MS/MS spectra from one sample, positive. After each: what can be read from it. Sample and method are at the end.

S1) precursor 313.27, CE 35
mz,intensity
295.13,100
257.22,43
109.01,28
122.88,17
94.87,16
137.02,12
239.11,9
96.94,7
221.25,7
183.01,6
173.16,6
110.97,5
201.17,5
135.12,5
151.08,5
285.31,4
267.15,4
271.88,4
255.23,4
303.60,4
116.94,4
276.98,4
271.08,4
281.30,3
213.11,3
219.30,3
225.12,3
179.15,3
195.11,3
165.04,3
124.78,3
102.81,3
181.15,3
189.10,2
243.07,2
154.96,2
Best ion formula, uncertain: C19H37O3+. This spectrum alone may not be enough to confirm it. Elutes at 71.4 min.

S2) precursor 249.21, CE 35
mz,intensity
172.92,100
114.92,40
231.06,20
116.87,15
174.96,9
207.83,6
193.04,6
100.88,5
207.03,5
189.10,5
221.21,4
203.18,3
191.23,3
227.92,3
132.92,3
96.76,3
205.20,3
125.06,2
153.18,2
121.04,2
Best ion formula, uncertain: C13H29O4+. This spectrum alone may not be enough to confirm it. Elutes at 70.8 min.

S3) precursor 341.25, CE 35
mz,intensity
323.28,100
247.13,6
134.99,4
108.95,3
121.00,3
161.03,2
Best ion formula, uncertain: C23H33O2+. This spectrum alone may not be enough to confirm it. Elutes at 70.8 min.

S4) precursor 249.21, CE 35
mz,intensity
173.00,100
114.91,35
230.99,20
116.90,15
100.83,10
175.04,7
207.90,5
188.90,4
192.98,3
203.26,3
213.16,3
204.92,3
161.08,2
Best ion formula, uncertain: C13H29O4+. This spectrum alone may not be enough to confirm it. Elutes at 70.9 min.

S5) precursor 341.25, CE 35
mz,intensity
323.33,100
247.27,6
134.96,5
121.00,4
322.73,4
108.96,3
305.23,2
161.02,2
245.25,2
Best ion formula, uncertain: C23H33O2+. This spectrum alone may not be enough to confirm it. Elutes at 71.3 min.

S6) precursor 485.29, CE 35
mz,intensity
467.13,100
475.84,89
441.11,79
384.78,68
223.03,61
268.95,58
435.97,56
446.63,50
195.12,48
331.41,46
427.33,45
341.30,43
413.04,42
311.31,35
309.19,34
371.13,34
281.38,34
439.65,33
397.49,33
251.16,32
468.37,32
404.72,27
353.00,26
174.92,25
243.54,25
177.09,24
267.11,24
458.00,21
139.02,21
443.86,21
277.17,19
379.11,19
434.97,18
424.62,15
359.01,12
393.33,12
Best ion formula, uncertain: C27H42NaO6+. This spectrum alone may not be enough to confirm it. Elutes at 71.8 min.

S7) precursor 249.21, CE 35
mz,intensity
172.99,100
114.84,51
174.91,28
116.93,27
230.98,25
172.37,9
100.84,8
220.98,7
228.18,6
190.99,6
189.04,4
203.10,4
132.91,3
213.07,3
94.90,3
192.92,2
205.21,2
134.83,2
Best ion formula, uncertain: C13H29O4+. This spectrum alone may not be enough to confirm it. Elutes at 71.2 min.

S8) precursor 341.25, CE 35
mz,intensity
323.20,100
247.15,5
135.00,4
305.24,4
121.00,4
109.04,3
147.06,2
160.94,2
Best ion formula, uncertain: C23H33O2+. This spectrum alone may not be enough to confirm it. Elutes at 71.4 min.

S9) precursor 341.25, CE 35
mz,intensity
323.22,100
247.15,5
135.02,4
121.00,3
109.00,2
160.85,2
Best ion formula, uncertain: C23H33O2+. This spectrum alone may not be enough to confirm it. Elutes at 70.9 min.

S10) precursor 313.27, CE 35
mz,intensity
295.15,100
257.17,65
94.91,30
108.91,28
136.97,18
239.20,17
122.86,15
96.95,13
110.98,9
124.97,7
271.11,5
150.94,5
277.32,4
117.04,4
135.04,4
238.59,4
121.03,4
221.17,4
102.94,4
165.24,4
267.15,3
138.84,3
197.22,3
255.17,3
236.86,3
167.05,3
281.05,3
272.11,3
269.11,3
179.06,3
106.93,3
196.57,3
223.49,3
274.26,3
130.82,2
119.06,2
Best ion formula, uncertain: C19H37O3+. This spectrum alone may not be enough to confirm it. Elutes at 71.4 min.

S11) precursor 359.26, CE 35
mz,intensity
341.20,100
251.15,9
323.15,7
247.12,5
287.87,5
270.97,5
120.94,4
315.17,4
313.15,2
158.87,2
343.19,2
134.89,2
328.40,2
Best ion formula, uncertain: C23H35O3+. This spectrum alone may not be enough to confirm it. Elutes at 70.9 min.

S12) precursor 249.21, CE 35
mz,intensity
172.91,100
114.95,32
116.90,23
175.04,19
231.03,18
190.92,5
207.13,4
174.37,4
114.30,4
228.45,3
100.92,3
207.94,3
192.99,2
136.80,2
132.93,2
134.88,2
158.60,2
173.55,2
Best ion formula, uncertain: C13H29O4+. This spectrum alone may not be enough to confirm it. Elutes at 71.2 min.

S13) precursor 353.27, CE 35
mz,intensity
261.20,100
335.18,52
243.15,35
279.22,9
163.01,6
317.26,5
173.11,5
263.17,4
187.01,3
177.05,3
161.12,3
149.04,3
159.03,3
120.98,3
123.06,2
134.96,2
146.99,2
A weak lead: MG 18:3, C21H36O4, [M+H]+. This spectrum alone may not be enough to confirm it. (p = 0.51). Elutes at 71.8 min.

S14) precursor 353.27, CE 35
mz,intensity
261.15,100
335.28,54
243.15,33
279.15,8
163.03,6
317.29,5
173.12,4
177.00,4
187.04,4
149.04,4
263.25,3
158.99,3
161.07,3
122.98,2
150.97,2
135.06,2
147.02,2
Best ion formula, uncertain: C21H37O4+. This spectrum alone may not be enough to confirm it. Elutes at 71.8 min.

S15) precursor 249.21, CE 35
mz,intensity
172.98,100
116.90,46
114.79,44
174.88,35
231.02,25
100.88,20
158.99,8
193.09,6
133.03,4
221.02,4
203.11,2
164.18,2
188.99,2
Best ion formula, uncertain: C13H29O4+. This spectrum alone may not be enough to confirm it. Elutes at 71.7 min.

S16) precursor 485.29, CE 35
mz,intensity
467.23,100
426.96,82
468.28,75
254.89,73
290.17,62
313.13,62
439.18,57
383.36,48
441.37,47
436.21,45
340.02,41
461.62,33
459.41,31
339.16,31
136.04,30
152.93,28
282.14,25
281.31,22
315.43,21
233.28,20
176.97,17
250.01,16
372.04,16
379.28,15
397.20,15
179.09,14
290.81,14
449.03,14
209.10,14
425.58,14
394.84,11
Best ion formula, uncertain: C22H46O9P+. This spectrum alone may not be enough to confirm it. Elutes at 71.2 min.

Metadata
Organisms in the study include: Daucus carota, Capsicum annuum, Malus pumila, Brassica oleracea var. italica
Mass spectrometer: LTQ-FT (Thermo Fisher Scientific)
Run details: isolate: KDRI2022_SE62_KP014; tissue: fruit; organism: Cucurbita maxima
Title: LC-MS analysis of 15 vegetables and fruits
